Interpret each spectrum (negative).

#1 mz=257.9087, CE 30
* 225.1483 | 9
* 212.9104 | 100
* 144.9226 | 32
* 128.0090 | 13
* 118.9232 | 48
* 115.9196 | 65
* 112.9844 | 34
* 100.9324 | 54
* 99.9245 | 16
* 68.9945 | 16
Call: Reads as inorganic or metal-containing ion. Confidence 0.80. Eluted at 26.8 min.

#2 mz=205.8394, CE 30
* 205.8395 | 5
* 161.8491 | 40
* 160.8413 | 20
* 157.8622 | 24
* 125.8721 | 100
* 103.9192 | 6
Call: Reads as inorganic or metal-containing ion. Confidence 0.80. Eluted at 25.5 min.

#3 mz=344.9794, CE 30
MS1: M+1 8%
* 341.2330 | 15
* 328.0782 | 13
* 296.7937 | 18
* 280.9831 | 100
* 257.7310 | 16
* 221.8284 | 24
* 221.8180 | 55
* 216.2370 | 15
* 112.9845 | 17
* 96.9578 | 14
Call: Reads as inorganic or metal-containing ion. Confidence 0.65. Eluted at 26.0 min.

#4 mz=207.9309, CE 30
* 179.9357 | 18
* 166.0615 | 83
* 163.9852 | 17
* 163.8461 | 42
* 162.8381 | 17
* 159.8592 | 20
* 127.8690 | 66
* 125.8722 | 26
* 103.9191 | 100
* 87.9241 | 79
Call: Reads as inorganic or metal-containing ion. Confidence 0.80. Eluted at 25.6 min.

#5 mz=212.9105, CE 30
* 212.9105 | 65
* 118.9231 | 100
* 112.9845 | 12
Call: Reads as inorganic or metal-containing ion. Confidence 0.80. Eluted at 27.6 min.

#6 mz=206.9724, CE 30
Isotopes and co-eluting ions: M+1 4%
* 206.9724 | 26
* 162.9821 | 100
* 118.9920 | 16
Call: Reads as inorganic or metal-containing ion. Confidence 0.80. Eluted at 26.3 min.

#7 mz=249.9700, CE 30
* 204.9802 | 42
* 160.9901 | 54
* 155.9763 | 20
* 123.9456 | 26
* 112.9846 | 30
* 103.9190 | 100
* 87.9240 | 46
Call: Reads as inorganic or metal-containing ion. Confidence 0.80. The spectrum may be mixed. Eluted at 26.1 min.

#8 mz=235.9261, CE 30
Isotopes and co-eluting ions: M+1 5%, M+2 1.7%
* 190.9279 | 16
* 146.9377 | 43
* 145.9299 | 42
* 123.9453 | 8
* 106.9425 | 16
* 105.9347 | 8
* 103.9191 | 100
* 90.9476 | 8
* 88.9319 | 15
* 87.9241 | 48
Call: Reads as inorganic or metal-containing ion. Confidence 0.80. Eluted at 25.5 min.

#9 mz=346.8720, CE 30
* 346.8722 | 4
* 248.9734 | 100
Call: Reads as inorganic or metal-containing ion. Confidence 0.65. Eluted at 26.1 min.

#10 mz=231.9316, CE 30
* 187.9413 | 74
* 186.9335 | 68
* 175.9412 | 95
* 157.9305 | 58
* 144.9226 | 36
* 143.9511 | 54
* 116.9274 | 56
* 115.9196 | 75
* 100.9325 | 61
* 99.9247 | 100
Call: Reads as inorganic or metal-containing ion. Confidence 0.80. Eluted at 25.5 min.

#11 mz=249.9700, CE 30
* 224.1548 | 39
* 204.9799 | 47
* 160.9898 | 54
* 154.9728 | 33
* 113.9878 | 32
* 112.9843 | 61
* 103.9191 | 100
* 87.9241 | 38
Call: Reads as inorganic or metal-containing ion. Confidence 0.80. The spectrum may be mixed. Eluted at 27.6 min.

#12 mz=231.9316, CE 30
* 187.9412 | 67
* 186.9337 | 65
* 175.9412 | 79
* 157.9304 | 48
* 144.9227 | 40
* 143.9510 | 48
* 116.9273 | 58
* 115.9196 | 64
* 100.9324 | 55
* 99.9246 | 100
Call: Reads as inorganic or metal-containing ion. Confidence 0.80. Eluted at 27.3 min.

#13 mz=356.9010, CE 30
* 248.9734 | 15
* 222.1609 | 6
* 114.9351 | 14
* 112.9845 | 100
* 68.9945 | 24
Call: Reads as inorganic or metal-containing ion. Confidence 0.80. The spectrum may be mixed. Eluted at 27.1 min.

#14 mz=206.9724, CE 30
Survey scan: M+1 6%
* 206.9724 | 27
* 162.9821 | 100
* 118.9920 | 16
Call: Reads as inorganic or metal-containing ion. Confidence 0.80. Eluted at 25.7 min.

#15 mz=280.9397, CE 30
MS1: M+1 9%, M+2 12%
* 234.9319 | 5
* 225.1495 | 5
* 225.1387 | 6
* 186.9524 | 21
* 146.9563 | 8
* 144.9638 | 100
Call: Reads as inorganic or metal-containing ion. Confidence 0.80. Eluted at 27.2 min.

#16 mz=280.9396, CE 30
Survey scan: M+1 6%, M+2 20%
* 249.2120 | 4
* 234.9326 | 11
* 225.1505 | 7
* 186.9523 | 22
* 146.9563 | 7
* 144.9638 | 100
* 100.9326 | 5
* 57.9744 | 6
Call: Reads as inorganic or metal-containing ion. Confidence 0.80. Eluted at 26.6 min.

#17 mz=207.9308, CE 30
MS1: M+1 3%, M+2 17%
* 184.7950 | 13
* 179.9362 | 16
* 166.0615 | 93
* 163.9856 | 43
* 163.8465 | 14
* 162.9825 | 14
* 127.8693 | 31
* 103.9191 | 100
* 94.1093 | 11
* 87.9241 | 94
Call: Reads as inorganic or metal-containing ion. Confidence 0.80. Eluted at 27.4 min.

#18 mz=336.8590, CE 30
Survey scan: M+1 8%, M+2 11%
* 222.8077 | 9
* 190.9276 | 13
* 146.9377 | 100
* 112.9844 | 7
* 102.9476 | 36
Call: Reads as inorganic or metal-containing ion. Confidence 0.80. Eluted at 25.6 min.

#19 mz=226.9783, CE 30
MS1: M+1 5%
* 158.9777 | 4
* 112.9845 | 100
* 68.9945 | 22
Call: Reads as inorganic or metal-containing ion. This scan alone may not settle the call. Confidence 0.78. Eluted at 27.4 min.

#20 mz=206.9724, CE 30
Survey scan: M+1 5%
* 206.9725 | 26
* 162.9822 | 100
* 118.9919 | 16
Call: Reads as inorganic or metal-containing ion. This scan alone may not settle the call. Confidence 0.78. Eluted at 27.3 min.

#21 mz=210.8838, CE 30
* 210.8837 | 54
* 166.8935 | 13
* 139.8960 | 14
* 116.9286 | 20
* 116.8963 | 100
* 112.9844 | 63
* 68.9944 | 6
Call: Reads as inorganic or metal-containing ion. Confidence 0.80. Eluted at 27.3 min.

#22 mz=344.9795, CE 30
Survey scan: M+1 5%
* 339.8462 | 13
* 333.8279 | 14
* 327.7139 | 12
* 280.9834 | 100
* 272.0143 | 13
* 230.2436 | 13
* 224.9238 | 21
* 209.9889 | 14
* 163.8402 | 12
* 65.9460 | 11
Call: Reads as inorganic or metal-containing ion. Confidence 0.65. Eluted at 26.4 min.

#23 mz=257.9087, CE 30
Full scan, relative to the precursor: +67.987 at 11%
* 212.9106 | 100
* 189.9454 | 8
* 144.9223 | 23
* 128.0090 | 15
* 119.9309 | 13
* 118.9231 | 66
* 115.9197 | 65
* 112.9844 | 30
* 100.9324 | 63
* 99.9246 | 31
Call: Reads as inorganic or metal-containing ion. Confidence 0.80. Eluted at 27.7 min.

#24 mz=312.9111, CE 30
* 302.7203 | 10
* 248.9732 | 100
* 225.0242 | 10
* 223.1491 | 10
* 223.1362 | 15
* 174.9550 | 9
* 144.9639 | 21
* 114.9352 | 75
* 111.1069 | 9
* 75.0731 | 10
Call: Reads as inorganic or metal-containing ion. Confidence 0.80. Eluted at 27.4 min.

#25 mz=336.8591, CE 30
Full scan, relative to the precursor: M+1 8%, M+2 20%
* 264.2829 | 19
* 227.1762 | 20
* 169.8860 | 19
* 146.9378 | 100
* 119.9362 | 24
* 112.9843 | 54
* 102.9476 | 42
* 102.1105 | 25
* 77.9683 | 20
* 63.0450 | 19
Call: Reads as inorganic or metal-containing ion. Confidence 0.65. Eluted at 27.1 min.

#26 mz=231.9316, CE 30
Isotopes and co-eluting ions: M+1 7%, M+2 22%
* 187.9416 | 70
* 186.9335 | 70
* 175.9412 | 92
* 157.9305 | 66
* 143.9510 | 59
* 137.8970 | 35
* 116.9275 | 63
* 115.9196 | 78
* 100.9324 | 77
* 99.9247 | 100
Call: Reads as inorganic or metal-containing ion. Confidence 0.80. Eluted at 26.4 min.

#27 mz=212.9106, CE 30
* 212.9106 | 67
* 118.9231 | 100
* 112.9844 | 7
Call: Reads as inorganic or metal-containing ion. Confidence 0.80. Eluted at 26.7 min.

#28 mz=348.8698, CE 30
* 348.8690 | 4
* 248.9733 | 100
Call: Reads as inorganic or metal-containing ion. Confidence 0.65. Eluted at 27.3 min.

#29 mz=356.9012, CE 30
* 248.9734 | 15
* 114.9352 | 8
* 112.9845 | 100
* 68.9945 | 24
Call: Reads as inorganic or metal-containing ion. Confidence 0.80. The spectrum may be mixed. Eluted at 25.8 min.

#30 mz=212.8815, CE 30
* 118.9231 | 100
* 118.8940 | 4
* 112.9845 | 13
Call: Reads as inorganic or metal-containing ion. Confidence 0.80. The spectrum may be mixed. Eluted at 27.4 min.

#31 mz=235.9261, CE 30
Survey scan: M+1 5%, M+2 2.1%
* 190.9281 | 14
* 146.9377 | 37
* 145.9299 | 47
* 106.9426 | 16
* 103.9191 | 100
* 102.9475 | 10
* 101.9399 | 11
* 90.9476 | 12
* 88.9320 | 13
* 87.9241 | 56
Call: Reads as inorganic or metal-containing ion. Confidence 0.80. Eluted at 27.3 min.

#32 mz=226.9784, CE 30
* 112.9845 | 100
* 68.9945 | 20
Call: Reads as inorganic or metal-containing ion. This scan alone may not settle the call. Confidence 0.78. Eluted at 26.3 min.

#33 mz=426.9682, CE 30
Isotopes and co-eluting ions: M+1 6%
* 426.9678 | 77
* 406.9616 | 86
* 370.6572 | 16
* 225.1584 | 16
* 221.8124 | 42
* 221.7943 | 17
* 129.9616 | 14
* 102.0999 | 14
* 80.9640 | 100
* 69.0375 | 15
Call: Reads as inorganic or metal-containing ion. Confidence 0.65. Eluted at 26.0 min.

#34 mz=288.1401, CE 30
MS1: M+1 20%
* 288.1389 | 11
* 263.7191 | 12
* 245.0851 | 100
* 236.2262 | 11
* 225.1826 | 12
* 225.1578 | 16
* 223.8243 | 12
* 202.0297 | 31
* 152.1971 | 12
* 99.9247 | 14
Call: Formula candidates: C20H18NO-, score 0.47. Eluted at 25.7 min.

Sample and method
Mass spectrometer: Thermo Q Exactive HF-X Orbitrap
Study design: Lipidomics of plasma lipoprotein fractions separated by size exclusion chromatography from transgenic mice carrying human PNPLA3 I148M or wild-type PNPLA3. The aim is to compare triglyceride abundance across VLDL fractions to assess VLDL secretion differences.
Run type: pooled QC
Method: reversed phase C30, polarity switching
Sample metadata: sample source: Plasma VLDL Fraction; material: Blood (plasma); chromatography: Reversed phase; Thermo Accucore C30 (150 x 2.1 mm, 2.6 µm)
Data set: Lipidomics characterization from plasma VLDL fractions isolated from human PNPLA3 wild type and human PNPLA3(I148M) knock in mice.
